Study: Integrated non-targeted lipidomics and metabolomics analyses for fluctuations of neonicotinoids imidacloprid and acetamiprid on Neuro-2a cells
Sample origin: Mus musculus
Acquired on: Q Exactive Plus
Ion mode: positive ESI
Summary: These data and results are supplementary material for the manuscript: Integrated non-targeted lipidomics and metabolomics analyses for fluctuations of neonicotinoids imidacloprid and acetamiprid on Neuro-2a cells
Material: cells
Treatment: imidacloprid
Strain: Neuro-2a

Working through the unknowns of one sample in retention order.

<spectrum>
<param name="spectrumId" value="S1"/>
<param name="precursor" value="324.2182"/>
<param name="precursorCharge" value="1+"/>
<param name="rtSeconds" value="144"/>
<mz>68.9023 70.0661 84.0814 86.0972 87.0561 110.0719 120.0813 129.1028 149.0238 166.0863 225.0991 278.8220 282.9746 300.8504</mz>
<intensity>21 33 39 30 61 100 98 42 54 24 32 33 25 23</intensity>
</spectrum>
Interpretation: Best ion formula, uncertain: C18H30NO4+. A better scan would help confirm this.

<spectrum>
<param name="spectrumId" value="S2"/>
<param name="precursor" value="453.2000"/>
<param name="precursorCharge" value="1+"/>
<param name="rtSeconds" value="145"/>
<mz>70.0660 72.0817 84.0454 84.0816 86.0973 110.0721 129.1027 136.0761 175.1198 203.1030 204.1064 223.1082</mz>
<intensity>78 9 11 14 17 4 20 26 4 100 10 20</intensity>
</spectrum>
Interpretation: Low-mass fragments fit 129.1027 C6H13N2O+, 86.0973 C5H12N+, 84.0816 C5H10N+, 84.0454 C4H6NO+, 72.0817 C4H10N+, 70.0660 C4H8N+. Formula candidates: C21H25N8O4+ 0.12. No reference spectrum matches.

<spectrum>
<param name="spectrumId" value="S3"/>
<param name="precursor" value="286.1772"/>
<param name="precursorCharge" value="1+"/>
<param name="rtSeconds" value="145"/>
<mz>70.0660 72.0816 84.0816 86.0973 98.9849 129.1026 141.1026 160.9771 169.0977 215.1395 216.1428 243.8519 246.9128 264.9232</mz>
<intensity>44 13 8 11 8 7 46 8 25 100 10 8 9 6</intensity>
<ann>"C4H8N+" "C4H10N+" "C5H10N+" "C5H12N+" "" "C6H13N2O+" "C7H13N2O+" "" "C8H13N2O2+" "C10H19N2O3+ (C3H5NO lost)" "" "" "" ""</ann>
</spectrum>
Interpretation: [M+H]+ of C13H23N3O4; a weak lead is Ala-Pro-Val, CC(N)C(=O)N1CCCC1C(=O)NC(C(=O)O)C(C)C or something close to it. Confidence 0.59.
Ranked candidates for C13H23N3O4 [M+H]+: Ala-Pro-Val, CC(N)C(=O)N1CCCC1C(=O)NC(C(=O)O)C(C)C 0.59; something else 0.41

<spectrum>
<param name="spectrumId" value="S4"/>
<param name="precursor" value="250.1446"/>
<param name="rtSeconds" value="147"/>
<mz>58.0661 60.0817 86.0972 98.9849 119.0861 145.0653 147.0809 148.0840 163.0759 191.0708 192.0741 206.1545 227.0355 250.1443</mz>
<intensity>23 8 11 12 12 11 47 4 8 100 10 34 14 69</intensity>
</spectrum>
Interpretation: Mass differences fit CO2 to 206.1545, C3H9N to 191.0708. Formula candidates: C14H20NO3+ 0.74. If right, neutral C14H19NO3, [M+H]+. Assuming C14H20NO3+: peaks explained: 206.1545 C13H20NO+, 191.0708 C11H11O3+, 163.0759 C10H11O2+, 147.0809 C10H11O+, 145.0653 C10H9O+, 119.0861 C9H11+, 86.0972 C5H12N+, 60.0817 C3H10N+, 58.0661 C3H8N+. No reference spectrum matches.

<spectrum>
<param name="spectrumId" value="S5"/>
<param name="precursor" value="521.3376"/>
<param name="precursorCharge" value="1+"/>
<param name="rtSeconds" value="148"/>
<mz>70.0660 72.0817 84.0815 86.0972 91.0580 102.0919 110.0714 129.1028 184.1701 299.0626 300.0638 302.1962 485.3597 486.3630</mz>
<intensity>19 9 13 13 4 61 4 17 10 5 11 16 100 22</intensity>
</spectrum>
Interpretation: Low-mass fragments fit 129.1028 C6H13N2O+, 102.0919 C5H12NO+, 86.0972 C5H12N+, 84.0815 C5H10N+, 72.0817 C4H10N+, 70.0660 C4H8N+. No formula scored well. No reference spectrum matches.

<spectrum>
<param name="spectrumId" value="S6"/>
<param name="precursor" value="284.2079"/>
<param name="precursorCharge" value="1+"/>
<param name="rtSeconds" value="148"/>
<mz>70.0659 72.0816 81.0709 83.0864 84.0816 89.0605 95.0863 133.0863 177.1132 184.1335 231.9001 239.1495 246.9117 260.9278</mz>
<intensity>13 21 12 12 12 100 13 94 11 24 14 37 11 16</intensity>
<ann>"" "" "C6H9+" "C6H11+" "" "C4H9O2+" "C7H11+" "C6H13O3+" "" "C10H18NO2+" "" "C10H23O6+ (C2H7N lost)" "" ""</ann>
</spectrum>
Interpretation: Ion formula C12H30NO6+; adduct and structure open. Class: Organooxygen compounds. A better scan would help confirm this. Confidence 0.90.

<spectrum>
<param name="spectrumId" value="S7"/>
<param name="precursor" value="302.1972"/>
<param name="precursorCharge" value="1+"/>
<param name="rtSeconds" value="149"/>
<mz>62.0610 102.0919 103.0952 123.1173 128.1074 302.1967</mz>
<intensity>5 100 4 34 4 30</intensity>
<ann>"C2H8NO+" "C5H12NO+" "" "C9H15+" "C7H14NO+" "C15H28NO5+ (precursor)"</ann>
</spectrum>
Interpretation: Tentatively CC1(C)CC(OC(=O)CCC(=O)O)CC(C)(C)N1CCO (C15H27NO5, [M+H]+). Confidence 0.66.
Ranked candidates for C15H27NO5 [M+H]+: CC1(C)CC(OC(=O)CCC(=O)O)CC(C)(C)N1CCO 0.66; CC1(C)CC(O)CC(C)(C)N1CCOC(=O)CCC(=O)O 0.05; CCON1C(C)(C)CC(OC(=O)CCC(=O)O)CC1(C)C 0.04; CC(O)N1C(C)(C)CC(OC(=O)CCC(=O)O)CC1(C)C 0.03; something else 0.22

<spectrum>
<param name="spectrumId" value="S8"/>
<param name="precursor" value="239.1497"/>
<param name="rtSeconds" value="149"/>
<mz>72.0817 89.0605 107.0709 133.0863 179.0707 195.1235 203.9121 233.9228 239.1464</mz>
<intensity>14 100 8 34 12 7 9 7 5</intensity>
<ann>"" "C4H9O2+" "C4H11O3+" "C6H13O3+" "" "C8H19O5+ (C2H4O lost)" "" "" ""</ann>
</spectrum>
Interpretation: [M+H]+ of C10H22O6; a weak lead is pentaethylene glycol, OCCOCCOCCOCCOCCO or something close to it. Confidence 0.58.
Ranked candidates for C10H22O6 [M+H]+: pentaethylene glycol, OCCOCCOCCOCCOCCO 0.45; 2-[2-[1-[2-(2-hydroxyethoxy)ethoxy]ethoxy]ethoxy]ethanol, CC(OCCOCCO)OCCOCCO 0.03; something else 0.52

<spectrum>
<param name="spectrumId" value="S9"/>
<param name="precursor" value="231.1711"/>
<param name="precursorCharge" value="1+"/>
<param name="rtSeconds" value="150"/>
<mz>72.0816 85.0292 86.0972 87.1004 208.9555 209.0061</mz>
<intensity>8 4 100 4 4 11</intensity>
<ann>"C4H10N+" "C4H5O2+" "C5H12N+" "" "" ""</ann>
</spectrum>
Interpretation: [M+H]+ of C11H22N2O3; a weak lead is H-Ile-Val-OH, CCC(C)C(N)C(=O)NC(C(=O)O)C(C)C or something close to it. Confidence 0.51.
Ranked candidates for C11H22N2O3 [M+H]+: H-Ile-Val-OH, CCC(C)C(N)C(=O)NC(C(=O)O)C(C)C 0.51; Leucylvaline, CC(C)CC(N)C(=O)NC(C(=O)O)C(C)C 0.06; something else 0.43

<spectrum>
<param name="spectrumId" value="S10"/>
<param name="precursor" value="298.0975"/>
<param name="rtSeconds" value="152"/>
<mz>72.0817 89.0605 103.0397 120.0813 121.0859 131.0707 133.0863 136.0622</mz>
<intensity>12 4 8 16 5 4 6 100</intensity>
<ann>"C4H10N+" "" "C4H7O3+" "C8H10N+" "" "C6H11O3+" "" "C5H6N5+"</ann>
</spectrum>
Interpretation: Tentatively 5'-methylthioadenosine, CSCC1OC(n2cnc3c(N)ncnc32)C(O)C1O (C11H15N5O3S, [M+H]+). Class: 5'-deoxyribonucleosides. Confidence 0.64.
Ranked candidates for C11H15N5O3S [M+H]+: 5'-methylthioadenosine, CSCC1OC(n2cnc3c(N)ncnc32)C(O)C1O 0.64; CSCC1OCC(O)(n2cnc3c(N)ncnc32)C1O 0.04; something else 0.32

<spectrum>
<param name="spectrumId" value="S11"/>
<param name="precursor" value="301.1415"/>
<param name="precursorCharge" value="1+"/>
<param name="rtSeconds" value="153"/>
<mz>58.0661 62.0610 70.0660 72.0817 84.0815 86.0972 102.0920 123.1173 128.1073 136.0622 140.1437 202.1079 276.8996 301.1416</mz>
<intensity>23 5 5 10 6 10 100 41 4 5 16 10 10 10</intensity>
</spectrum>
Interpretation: Low-mass fragments fit 140.1437 C9H18N+, 123.1173 C9H15+, 102.0920 C5H12NO+, 86.0972 C5H12N+, 84.0815 C5H10N+, 72.0817 C4H10N+, 70.0660 C4H8N+, 62.0610 C2H8NO+, 58.0661 C3H8N+. No formula scored well. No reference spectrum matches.

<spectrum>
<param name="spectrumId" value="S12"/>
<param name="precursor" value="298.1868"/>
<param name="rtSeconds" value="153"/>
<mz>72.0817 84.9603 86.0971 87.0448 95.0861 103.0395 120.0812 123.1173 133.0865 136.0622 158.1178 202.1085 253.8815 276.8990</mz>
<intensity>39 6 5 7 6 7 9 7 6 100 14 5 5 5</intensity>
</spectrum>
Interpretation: Low-mass fragments fit 133.0865 C6H13O3+, 95.0861 C7H11+, 87.0448 C4H7O2+, 86.0971 C5H12N+, 72.0817 C4H10N+. No formula scored well. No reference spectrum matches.

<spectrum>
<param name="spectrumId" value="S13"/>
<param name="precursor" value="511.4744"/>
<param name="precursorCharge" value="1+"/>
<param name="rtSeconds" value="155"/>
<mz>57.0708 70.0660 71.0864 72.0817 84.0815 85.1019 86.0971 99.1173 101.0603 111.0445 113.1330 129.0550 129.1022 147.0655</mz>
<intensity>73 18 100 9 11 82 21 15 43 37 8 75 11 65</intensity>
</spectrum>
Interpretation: Low-mass fragments fit 129.0550 C6H9O3+, 113.1330 C8H17+, 111.0445 C6H7O2+, 101.0603 C5H9O2+, 99.1173 C7H15+, 86.0971 C5H12N+, 85.1019 C6H13+, 84.0815 C5H10N+, 72.0817 C4H10N+, 71.0864 C5H11+, 70.0660 C4H8N+, 57.0708 C4H9+. No formula scored well. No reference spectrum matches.

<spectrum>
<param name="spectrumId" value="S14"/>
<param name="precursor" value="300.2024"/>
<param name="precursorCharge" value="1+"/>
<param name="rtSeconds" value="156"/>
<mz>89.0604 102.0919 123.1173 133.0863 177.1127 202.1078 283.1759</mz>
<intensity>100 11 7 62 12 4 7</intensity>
<ann>"C4H9O2+" "" "C9H15+" "C6H13O3+" "" "C9H16NO4+ (C3H14O3 lost)" "C12H27O7+ (NH3 lost)"</ann>
</spectrum>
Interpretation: [M+NH4]+ of C12H26O7; probably Hexaethylene glycol, OCCOCCOCCOCCOCCOCCO or a near isomer. Confidence 0.76.
Ranked candidates for C12H26O7 [M+NH4]+: Hexaethylene glycol, OCCOCCOCCOCCOCCOCCO 0.48; something else 0.52

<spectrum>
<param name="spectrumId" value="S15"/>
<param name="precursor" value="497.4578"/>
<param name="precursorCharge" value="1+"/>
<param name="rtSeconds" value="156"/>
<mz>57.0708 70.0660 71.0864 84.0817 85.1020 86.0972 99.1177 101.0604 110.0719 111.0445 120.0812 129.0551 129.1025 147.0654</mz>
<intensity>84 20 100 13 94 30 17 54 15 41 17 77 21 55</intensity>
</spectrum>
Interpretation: Low-mass fragments fit 129.0551 C6H9O3+, 120.0812 C8H10N+, 111.0445 C6H7O2+, 110.0719 C5H8N3+, 101.0604 C5H9O2+, 99.1177 C7H15+, 86.0972 C5H12N+, 85.1020 C6H13+, 84.0817 C5H10N+, 71.0864 C5H11+, 70.0660 C4H8N+, 57.0708 C4H9+. No formula scored well. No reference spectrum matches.
